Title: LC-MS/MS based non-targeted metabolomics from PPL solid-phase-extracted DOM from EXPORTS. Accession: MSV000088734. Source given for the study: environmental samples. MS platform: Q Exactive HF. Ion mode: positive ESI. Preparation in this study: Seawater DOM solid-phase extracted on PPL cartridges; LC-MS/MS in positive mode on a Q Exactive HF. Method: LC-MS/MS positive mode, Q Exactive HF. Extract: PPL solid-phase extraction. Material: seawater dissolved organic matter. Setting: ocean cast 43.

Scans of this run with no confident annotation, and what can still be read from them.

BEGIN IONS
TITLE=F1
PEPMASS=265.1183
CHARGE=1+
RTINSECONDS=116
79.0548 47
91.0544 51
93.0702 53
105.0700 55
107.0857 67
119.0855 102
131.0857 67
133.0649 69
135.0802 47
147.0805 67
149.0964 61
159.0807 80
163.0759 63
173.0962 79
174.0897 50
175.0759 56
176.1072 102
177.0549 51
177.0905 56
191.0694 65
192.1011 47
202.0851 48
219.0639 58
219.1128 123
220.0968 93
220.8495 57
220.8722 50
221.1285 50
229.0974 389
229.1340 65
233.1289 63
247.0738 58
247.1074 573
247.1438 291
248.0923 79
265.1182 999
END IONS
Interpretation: Composition C13H17N2O4+; not identified further.
Peaks: 79.0548: C6H7+; 91.0544: C7H7+; 93.0702: C7H9+; 105.0700: C8H9+; 107.0857: C8H11+; 119.0855: C9H11+; 131.0857: C10H11+; 133.0649: C9H9O+; 135.0802: C9H11O+; 147.0805: C10H11O+; 149.0964: C10H13O+; 159.0807: C11H11O+; 163.0759: C10H11O2+; 173.0962: C12H13O+; 175.0759: C11H11O2+; 176.1072: C11H14NO+; 177.0549: C10H9O3+; 219.1128: C12H15N2O2+; 220.0968: C12H14NO3+; 221.1285: C12H17N2O2+; 229.0974: C13H13N2O2+; 248.0923: C13H14NO4+; 265.1182: precursor

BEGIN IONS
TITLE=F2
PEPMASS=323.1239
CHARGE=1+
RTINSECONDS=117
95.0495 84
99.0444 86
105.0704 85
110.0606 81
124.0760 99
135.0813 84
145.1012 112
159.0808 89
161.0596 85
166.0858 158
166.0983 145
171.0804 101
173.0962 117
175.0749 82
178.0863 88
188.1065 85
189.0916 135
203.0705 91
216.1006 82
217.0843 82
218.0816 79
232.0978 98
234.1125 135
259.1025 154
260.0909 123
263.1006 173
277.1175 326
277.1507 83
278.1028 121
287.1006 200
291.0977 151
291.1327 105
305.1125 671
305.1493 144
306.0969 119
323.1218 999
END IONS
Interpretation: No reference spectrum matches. Formula: undetermined. Losses from the precursor: CH4O to 291.0977, CH3NO to 278.1028. Fragments with one fitting formula: 173.0962 C12H13O+, 166.0983 C8H12N3O+, 135.0813 C9H11O+, 124.0760 C7H10NO+, 110.0606 C6H8NO+, 105.0704 C8H9+, 99.0444 C5H7O2+, 95.0495 C6H7O+.

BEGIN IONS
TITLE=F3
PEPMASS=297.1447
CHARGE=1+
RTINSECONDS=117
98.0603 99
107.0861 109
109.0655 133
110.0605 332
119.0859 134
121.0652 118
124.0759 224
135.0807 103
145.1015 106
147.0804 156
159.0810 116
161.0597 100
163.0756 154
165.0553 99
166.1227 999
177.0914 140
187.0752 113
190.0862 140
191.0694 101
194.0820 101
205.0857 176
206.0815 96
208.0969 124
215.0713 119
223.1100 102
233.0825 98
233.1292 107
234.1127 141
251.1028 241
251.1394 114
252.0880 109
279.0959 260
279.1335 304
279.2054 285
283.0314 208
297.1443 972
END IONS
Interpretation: Best ion formula, uncertain: C14H21N2O5+.
Peaks: 98.0603: C5H8NO+; 107.0861: C8H11+; 109.0655: C7H9O+; 110.0605: C6H8NO+; 119.0859: C9H11+; 121.0652: C8H9O+; 124.0759: C7H10NO+; 135.0807: C9H11O+; 145.1015: C11H13+; 147.0804: C10H11O+; 159.0810: C11H11O+; 161.0597: C10H9O2+; 163.0756: C10H11O2+; 165.0553: C9H9O3+; 166.1227: C10H16NO+; 177.0914: C11H13O2+; 187.0752: C12H11O2+; 190.0862: C11H12NO2+; 194.0820: C10H12NO3+; 205.0857: C12H13O3+; 206.0815: C11H12NO3+; 208.0969: C11H14NO3+; 215.0713: C13H11O3+; 233.0825: C13H13O4+; 233.1292: C13H17N2O2+; 234.1127: C13H16NO3+; 251.1028: C12H15N2O4+; 251.1394: C13H19N2O3+; 252.0880: C12H14NO5+; 297.1443: precursor

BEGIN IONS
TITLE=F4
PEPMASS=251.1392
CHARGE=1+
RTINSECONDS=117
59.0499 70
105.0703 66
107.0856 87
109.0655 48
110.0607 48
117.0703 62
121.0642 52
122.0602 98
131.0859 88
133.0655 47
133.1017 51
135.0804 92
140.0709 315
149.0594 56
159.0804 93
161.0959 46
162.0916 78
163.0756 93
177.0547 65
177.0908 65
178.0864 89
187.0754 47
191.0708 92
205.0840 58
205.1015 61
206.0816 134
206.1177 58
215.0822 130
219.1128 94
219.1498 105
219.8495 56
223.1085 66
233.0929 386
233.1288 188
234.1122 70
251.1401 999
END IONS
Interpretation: Composition C13H19N2O3+; not identified further.
Peaks: 59.0499: C3H7O+; 105.0703: C8H9+; 107.0856: C8H11+; 109.0655: C7H9O+; 110.0607: C6H8NO+; 117.0703: C9H9+; 122.0602: C7H8NO+; 131.0859: C10H11+; 133.0655: C9H9O+; 133.1017: C10H13+; 135.0804: C9H11O+; 140.0709: C7H10NO2+; 149.0594: C9H9O2+; 159.0804: C11H11O+; 161.0959: C11H13O+; 162.0916: C10H12NO+; 163.0756: C10H11O2+; 177.0547: C10H9O3+; 177.0908: C11H13O2+; 178.0864: C10H12NO2+; 187.0754: C12H11O2+; 191.0708: C11H11O3+; 206.0816: C11H12NO3+; 206.1177: C12H16NO2+; 219.1128: C12H15N2O2+; 223.1085: C11H15N2O3+; 233.1288: C13H17N2O2+; 251.1401: precursor

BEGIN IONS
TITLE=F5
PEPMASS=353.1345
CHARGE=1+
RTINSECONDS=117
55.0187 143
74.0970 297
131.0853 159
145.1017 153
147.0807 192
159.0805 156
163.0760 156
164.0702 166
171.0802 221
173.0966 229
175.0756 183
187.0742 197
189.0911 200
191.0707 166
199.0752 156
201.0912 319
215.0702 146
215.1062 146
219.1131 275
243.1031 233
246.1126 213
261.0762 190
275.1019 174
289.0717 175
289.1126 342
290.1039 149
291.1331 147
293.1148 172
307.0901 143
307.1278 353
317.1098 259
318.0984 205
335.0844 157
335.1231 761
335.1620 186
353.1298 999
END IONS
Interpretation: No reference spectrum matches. Formula: undetermined. Losses from the precursor: H2O + NH3 to 318.0984, C2H4O2 to 293.1148. Fragments with one fitting formula: 145.1017 C11H13+, 74.0970 C4H12N+.

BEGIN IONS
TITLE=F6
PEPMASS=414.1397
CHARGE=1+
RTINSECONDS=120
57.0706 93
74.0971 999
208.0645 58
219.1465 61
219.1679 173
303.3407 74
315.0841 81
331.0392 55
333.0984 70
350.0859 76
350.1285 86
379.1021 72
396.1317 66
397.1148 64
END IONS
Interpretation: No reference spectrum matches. Candidate ion formulas, none certain: C19H23ClF2N3O3+ (65% of fragment height); C18H23F2N3O4P+ (65% of fragment height). The first would be C19H22ClF2N3O3 as [M+H]+. Assuming C19H23ClF2N3O3+: fragments: 397.1148 C19H20ClF2N2O3+, 379.1021 C19H18ClF2N2O2+, 350.1285 C17H21ClN3O3+, 333.0984 C18H16ClF2N2+, 74.0971 C4H12N+, 57.0706 C4H9+.

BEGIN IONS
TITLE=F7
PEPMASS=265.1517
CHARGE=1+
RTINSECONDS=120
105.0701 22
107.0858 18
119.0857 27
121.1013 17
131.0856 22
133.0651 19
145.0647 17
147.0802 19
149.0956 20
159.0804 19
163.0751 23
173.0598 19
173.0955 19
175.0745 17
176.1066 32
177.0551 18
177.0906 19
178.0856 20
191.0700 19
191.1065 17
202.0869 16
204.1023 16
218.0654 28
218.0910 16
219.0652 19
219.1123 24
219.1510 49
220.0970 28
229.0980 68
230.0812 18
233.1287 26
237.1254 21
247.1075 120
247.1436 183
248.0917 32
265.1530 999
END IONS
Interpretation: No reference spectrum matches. Formula: undetermined. Fragments with one fitting formula: 121.1013 C9H13+, 107.0858 C8H11+.

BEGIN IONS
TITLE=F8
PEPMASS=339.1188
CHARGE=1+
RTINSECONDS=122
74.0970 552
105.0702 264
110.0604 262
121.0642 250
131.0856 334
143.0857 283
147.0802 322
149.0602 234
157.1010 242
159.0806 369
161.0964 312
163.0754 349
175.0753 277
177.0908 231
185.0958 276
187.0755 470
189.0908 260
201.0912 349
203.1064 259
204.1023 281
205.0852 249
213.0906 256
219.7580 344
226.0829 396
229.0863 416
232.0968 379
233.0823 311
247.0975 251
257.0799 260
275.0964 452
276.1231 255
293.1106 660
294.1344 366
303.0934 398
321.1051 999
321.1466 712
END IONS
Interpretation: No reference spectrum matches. Formula: undetermined. Fragments with one fitting formula: 161.0964 C11H13O+, 159.0806 C11H11O+, 143.0857 C11H11+, 131.0856 C10H11+, 110.0604 C6H8NO+, 105.0702 C8H9+, 74.0970 C4H12N+.

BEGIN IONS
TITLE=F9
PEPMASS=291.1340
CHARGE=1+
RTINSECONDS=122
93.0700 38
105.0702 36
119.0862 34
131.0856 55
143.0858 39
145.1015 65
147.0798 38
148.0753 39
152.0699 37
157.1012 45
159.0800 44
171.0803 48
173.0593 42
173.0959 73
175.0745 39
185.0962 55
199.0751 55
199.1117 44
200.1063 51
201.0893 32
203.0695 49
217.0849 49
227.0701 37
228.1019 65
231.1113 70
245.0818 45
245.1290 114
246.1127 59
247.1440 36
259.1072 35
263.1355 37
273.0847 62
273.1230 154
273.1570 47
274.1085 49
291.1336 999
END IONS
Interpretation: Composition C15H19N2O4+; not identified further.
Peaks: 93.0700: C7H9+; 105.0702: C8H9+; 119.0862: C9H11+; 131.0856: C10H11+; 143.0858: C11H11+; 145.1015: C11H13+; 148.0753: C9H10NO+; 157.1012: C12H13+; 171.0803: C12H11O+; 173.0593: C11H9O2+; 173.0959: C12H13O+; 185.0962: C13H13O+; 199.0751: C13H11O2+; 199.1117: C14H15O+; 227.0701: C14H11O3+; 228.1019: C14H14NO2+; 245.0818: C14H13O4+; 245.1290: C14H17N2O2+; 246.1127: C14H16NO3+; 274.1085: C15H16NO4+; 291.1336: precursor

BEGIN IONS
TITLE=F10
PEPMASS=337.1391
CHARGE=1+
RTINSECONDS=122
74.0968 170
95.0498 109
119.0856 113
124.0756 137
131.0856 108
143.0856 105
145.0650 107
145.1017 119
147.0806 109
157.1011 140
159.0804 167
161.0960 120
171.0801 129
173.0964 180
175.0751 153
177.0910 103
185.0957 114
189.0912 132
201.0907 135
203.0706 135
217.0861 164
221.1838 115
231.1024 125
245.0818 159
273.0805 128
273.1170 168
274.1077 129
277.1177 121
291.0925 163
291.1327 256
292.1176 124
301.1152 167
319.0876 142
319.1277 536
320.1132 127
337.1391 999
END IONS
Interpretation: Ion C16H21N2O6+, likely [M+H]+ of C16H20N2O6; structure open. This scan alone may not settle the call.
Peaks: 74.0968: C4H12N+; 95.0498: C6H7O+; 119.0856: C9H11+; 124.0756: C7H10NO+; 131.0856: C10H11+; 143.0856: C11H11+; 145.0650: C10H9O+; 145.1017: C11H13+; 147.0806: C10H11O+; 157.1011: C12H13+; 159.0804: C11H11O+; 161.0960: C11H13O+; 171.0801: C12H11O+; 173.0964: C12H13O+; 175.0751: C11H11O2+; 177.0910: C11H13O2+; 189.0912: C12H13O2+; 201.0907: C13H13O2+; 203.0706: C12H11O3+; 217.0861: C13H13O3+; 231.1024: C14H15O3+; 245.0818: C14H13O4+; 274.1077: C15H16NO4+; 320.1132: C16H18NO6+; 337.1391: precursor

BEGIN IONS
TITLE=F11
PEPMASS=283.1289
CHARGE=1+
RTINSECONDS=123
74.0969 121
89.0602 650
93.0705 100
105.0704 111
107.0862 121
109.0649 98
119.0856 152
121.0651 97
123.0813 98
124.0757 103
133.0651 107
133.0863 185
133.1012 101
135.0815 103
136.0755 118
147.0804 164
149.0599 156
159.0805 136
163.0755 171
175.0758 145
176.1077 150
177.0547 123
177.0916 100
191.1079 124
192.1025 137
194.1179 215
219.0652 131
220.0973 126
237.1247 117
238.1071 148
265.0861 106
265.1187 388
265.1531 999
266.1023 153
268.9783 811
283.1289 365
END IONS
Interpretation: Best ion formula, uncertain: C13H19N2O5+.
Peaks: 74.0969: C4H12N+; 89.0602: C4H9O2+; 93.0705: C7H9+; 105.0704: C8H9+; 107.0862: C8H11+; 109.0649: C7H9O+; 119.0856: C9H11+; 121.0651: C8H9O+; 123.0813: C8H11O+; 124.0757: C7H10NO+; 133.0651: C9H9O+; 133.0863: C6H13O3+; 133.1012: C10H13+; 135.0815: C9H11O+; 136.0755: C8H10NO+; 147.0804: C10H11O+; 149.0599: C9H9O2+; 159.0805: C11H11O+; 163.0755: C10H11O2+; 175.0758: C11H11O2+; 176.1077: C11H14NO+; 177.0547: C10H9O3+; 177.0916: C11H13O2+; 191.1079: C12H15O2+; 192.1025: C11H14NO2+; 194.1179: C11H16NO2+; 219.0652: C12H11O4+; 220.0973: C12H14NO3+; 237.1247: C12H17N2O3+; 265.1187: C13H17N2O4+; 266.1023: C13H16NO5+; 283.1289: precursor

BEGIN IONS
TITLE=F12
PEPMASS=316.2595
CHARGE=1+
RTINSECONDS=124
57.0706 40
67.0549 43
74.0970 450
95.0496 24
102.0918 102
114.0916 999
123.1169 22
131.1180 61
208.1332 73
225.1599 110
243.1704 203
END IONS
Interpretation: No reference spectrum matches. Candidate ion formulas, none certain: C16H34N3O3+ (82% of fragment height). The first would be C16H33N3O3 as [M+H]+. Assuming C16H34N3O3+: assigned ions: 243.1704 C12H23N2O3+, 131.1180 C6H15N2O+, 114.0916 C6H12NO+, 102.0918 C5H12NO+, 74.0970 C4H12N+, 67.0549 C5H7+.

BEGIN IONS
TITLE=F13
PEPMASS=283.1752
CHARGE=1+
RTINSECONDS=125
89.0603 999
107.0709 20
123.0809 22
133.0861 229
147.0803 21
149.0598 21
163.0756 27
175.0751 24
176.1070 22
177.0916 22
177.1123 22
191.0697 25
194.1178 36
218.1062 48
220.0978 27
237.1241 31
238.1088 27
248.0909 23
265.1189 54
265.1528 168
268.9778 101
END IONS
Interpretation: Tentatively Hexaethylene glycol, OCCOCCOCCOCCOCCOCCO (C12H26O7, [M+H]+). This scan alone may not settle the call.
Chance of each structure for C12H26O7 [M+H]+: Hexaethylene glycol, OCCOCCOCCOCCOCCOCCO 0.55; COC(COCCOCCOCCOCCO)OC 0.04; COCC(OC)OCCOCCOC(COC)OC 0.03; something else 0.38
Peaks: 89.0603: C4H9O2+; 133.0861: C6H13O3+

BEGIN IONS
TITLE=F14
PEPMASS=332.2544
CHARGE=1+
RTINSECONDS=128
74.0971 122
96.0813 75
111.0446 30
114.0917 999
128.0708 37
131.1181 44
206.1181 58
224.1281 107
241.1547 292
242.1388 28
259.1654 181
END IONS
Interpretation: Best ion formula, uncertain: C16H34N3O4+.
Peaks: 74.0971: C4H12N+; 96.0813: C6H10N+; 114.0917: C6H12NO+; 131.1181: C6H15N2O+; 259.1654: C12H23N2O4+

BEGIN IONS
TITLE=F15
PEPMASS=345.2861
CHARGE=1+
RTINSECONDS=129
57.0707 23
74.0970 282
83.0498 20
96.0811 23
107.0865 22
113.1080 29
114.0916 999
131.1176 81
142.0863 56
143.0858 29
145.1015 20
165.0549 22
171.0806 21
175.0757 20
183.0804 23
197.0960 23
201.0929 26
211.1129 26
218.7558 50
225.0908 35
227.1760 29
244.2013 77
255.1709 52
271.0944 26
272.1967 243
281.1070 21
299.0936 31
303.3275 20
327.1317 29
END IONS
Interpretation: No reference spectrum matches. Candidate ion formulas, none certain: C17H37N4O3+ (46% of fragment height). Fragments with one fitting formula: 142.0863 C7H12NO2+, 114.0916 C6H12NO+, 74.0970 C4H12N+.

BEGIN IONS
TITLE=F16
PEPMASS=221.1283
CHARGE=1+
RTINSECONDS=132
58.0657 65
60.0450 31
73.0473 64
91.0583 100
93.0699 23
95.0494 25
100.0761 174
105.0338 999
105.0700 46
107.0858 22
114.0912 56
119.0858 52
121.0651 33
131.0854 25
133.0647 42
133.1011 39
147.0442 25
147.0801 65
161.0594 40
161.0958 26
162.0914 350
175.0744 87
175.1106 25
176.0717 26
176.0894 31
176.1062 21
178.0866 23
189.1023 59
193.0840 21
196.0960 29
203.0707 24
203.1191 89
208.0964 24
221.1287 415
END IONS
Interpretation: Ion C12H17N2O2+, likely [M+H]+ of C12H16N2O2; structure open.
Peaks: 58.0657: C3H8N+; 100.0761: C5H10NO+; 105.0338: C7H5O+; 105.0700: C8H9+; 114.0912: C6H12NO+; 119.0858: C9H11+; 133.0647: C9H9O+; 147.0801: C10H11O+; 161.0594: C10H9O2+; 162.0914: C10H12NO+; 189.1023: C11H13N2O+; 203.1191: C12H15N2O+; 221.1287: precursor
